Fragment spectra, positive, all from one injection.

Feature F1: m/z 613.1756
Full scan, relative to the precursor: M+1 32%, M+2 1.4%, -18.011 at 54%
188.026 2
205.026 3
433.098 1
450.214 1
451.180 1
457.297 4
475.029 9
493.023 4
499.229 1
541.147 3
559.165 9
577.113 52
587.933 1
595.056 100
Ion formula probably C27H33O16+. This scan alone may not settle the call. Some main peaks are unassigned, so the spectrum may be mixed. RT 2074 s. Collision energy 35.

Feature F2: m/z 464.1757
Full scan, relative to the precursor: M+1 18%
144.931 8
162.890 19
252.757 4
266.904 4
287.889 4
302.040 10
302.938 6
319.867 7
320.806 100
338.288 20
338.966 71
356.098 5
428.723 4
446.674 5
Ion formula C19H30NO12+; adduct and structure open. This scan alone may not settle the call. Some main peaks are unassigned, so the spectrum may be mixed. RT 2084 s. Collision energy 35.

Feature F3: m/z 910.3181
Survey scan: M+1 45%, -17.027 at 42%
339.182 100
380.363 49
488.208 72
Likely formula C19H26O12 ([2M+NH4]+, ion C38H56NO24+). Likely class: Organooxygen compounds. This ion alone may not settle the call. Confidence 0.85. RT 2089 s. Collision energy 35.
Peak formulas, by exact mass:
- 488.208 C29H30NO6+
- 339.182 C18H27O6+

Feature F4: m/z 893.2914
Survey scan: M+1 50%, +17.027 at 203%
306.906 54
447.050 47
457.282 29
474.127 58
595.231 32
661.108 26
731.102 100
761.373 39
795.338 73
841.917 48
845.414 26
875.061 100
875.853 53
Ion formula C38H53O24+; adduct and structure open. This ion alone may not settle the call. Some main peaks are unassigned, so the spectrum may be mixed. RT 2091 s. Collision energy 35.

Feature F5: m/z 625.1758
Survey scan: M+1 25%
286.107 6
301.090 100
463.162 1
Ion formula probably C28H33O16+. This scan alone may not settle the call. RT 2093 s. Collision energy 35.

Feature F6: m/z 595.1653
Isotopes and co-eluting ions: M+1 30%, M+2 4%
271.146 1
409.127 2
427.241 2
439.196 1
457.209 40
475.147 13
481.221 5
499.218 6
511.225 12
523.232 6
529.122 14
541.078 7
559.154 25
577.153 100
Ion formula probably C27H31O15+. This ion alone may not settle the call. Confidence 0.79. RT 2094 s. Collision energy 35.
Peak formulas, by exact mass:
- 577.153 C27H29O14+ (loss of H2O)
- 475.147 C20H27O13+

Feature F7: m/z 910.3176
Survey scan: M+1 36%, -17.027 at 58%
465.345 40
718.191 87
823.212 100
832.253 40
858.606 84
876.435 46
Ion formula C38H56NO24+; adduct and structure open. This ion alone may not settle the call. RT 2101 s. Collision energy 35.

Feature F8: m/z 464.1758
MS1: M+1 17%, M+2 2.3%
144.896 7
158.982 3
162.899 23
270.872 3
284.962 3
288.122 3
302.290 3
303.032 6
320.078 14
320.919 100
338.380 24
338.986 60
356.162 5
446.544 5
Ion formula C19H30NO12+; adduct and structure open. This scan alone may not settle the call. Some main peaks are unassigned, so the spectrum may be mixed. RT 2115 s. Collision energy 35.

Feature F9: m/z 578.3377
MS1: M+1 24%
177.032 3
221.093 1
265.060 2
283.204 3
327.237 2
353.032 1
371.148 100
Candidate ion formulas, none certain: C28H54NO7P2+ 0.35. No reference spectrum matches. RT 2115 s. Collision energy 35.

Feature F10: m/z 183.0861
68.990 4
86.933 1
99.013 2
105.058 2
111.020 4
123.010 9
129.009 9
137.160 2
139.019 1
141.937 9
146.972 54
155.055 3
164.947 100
Ion formula probably C6H15O6+. Some main peaks are unassigned, so the spectrum may be mixed. The spectrum may be mixed. RT 2123 s. Collision energy 35.

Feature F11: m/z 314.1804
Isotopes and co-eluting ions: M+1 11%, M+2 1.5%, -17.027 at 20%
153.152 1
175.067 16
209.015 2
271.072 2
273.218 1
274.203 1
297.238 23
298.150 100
Candidate ion formulas, none certain: C12H28NO8+ 0.51. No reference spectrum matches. RT 2124 s. Collision energy 35.

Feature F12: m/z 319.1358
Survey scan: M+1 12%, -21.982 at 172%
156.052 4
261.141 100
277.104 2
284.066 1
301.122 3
Ion formula probably C12H24NaO8+. This ion alone may not settle the call. Some main peaks are unassigned, so the spectrum may be mixed. RT 2126 s. Collision energy 35.

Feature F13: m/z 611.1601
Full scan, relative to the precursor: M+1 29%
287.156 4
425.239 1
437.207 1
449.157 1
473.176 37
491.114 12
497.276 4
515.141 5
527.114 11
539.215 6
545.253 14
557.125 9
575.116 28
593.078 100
Ion formula probably C27H31O16+. This scan alone may not settle the call. Some main peaks are unassigned, so the spectrum may be mixed. RT 2143 s. Collision energy 35.

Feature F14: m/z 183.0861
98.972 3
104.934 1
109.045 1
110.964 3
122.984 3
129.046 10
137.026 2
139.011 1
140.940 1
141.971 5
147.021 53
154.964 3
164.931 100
Ion formula probably C6H15O6+. This scan alone may not settle the call. Some main peaks are unassigned, so the spectrum may be mixed. RT 2156 s. Collision energy 35.

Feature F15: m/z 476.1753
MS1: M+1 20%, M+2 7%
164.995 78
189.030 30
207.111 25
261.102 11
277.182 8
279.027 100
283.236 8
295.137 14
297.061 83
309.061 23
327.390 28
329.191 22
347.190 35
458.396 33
Ion formula C20H30NO12+; adduct and structure open. This scan alone may not settle the call. Some main peaks are unassigned, so the spectrum may be mixed. RT 2168 s. Collision energy 35.

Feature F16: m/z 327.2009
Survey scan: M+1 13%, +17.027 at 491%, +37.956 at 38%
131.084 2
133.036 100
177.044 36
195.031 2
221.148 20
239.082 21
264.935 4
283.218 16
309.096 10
Ion formula C14H31O8+; adduct and structure open. This scan alone may not settle the call. Some main peaks are unassigned, so the spectrum may be mixed. RT 2192 s. Collision energy 35.

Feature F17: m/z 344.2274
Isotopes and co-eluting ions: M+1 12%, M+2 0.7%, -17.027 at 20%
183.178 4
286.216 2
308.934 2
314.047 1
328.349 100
Ion formula probably C14H34NO8+. This ion alone may not settle the call. Some main peaks are unassigned, so the spectrum may be mixed. RT 2193 s. Collision energy 35.

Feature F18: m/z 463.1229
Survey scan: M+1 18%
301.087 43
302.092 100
Ion formula C22H23O11+; adduct and structure open. This scan alone may not settle the call. RT 2193 s. Collision energy 35.

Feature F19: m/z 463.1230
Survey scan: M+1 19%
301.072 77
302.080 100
Ion formula C22H23O11+; adduct and structure open. Confidence 0.96. RT 2194 s. Collision energy 35.
Structure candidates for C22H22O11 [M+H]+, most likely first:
- COc1cc(O)c2c(=O)c(OC3OC(CO)C(O)C(O)C3O)c(-c3ccc(O)cc3)oc2c1 (0.07)
- Leptosin, COc1c(OC2OC(CO)C(O)C(O)C2O)ccc2c1OC(=Cc1ccc(O)c(O)c1)C2=O (0.05)
- other (0.88)
Peak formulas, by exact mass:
- 302.080 C16H14O6+•

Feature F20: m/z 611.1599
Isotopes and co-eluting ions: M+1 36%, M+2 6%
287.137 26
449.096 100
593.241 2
Ion formula probably C27H31O16+. This scan alone may not settle the call. RT 2198 s. Collision energy 35.

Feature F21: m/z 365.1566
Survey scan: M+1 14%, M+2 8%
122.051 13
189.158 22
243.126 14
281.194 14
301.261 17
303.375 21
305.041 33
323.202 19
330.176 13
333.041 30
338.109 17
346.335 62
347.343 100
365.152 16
Ion formula C14H30KO8+; adduct and structure open. This ion alone may not settle the call. Some main peaks are unassigned, so the spectrum may be mixed. RT 2198 s. Collision energy 35.

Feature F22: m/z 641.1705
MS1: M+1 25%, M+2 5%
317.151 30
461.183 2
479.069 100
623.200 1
Ion formula probably C28H33O17+. RT 2202 s. Collision energy 35.

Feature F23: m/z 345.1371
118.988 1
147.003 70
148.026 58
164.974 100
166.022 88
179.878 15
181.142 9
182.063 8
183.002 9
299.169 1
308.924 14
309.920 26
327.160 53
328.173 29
Ion formula probably C15H22NO8+. The selected precursor is its M+1 isotope peak. The spectrum may be mixed. RT 2204 s. Collision energy 35.

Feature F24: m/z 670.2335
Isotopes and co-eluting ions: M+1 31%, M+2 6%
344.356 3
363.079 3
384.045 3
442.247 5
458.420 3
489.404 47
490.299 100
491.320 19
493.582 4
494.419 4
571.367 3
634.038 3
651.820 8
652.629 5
Ion formula C30H40NO16+; adduct and structure open. This ion alone may not settle the call. Some main peaks are unassigned, so the spectrum may be mixed. RT 2210 s. Collision energy 35.

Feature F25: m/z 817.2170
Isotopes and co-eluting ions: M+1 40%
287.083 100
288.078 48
Ion formula probably C38H41O20+. This scan alone may not settle the call. Some main peaks are unassigned, so the spectrum may be mixed. RT 2218 s. Collision energy 35.

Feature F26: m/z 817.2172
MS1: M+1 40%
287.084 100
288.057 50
Ion formula probably C38H41O20+. This scan alone may not settle the call. RT 2220 s. Collision energy 35.

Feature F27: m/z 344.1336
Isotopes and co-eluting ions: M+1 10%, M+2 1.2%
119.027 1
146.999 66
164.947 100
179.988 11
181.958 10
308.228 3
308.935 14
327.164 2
Ion formula C15H22NO8+; adduct and structure open. This scan alone may not settle the call. Some main peaks are unassigned, so the spectrum may be mixed. RT 2234 s. Collision energy 35.

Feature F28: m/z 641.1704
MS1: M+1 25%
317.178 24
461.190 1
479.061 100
Ion formula C28H33O17+; adduct and structure open. This scan alone may not settle the call. Some main peaks are unassigned, so the spectrum may be mixed. RT 2235 s. Collision energy 35.

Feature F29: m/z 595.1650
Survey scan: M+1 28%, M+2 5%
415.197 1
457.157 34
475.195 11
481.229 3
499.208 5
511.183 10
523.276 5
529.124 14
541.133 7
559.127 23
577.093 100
Ion formula probably C27H31O15+. This scan alone may not settle the call. Some main peaks are unassigned, so the spectrum may be mixed. RT 2241 s. Collision energy 35.

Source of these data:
Listed for the study as a whole: Petroselinum crispum, blank sample
MS platform: LTQ-FT (Thermo Fisher Scientific)
Sample: tissue: shoot; organism: Petroselinum crispum; cultivar: Paramount
Dataset: LC-MS analysis of parsley
Repository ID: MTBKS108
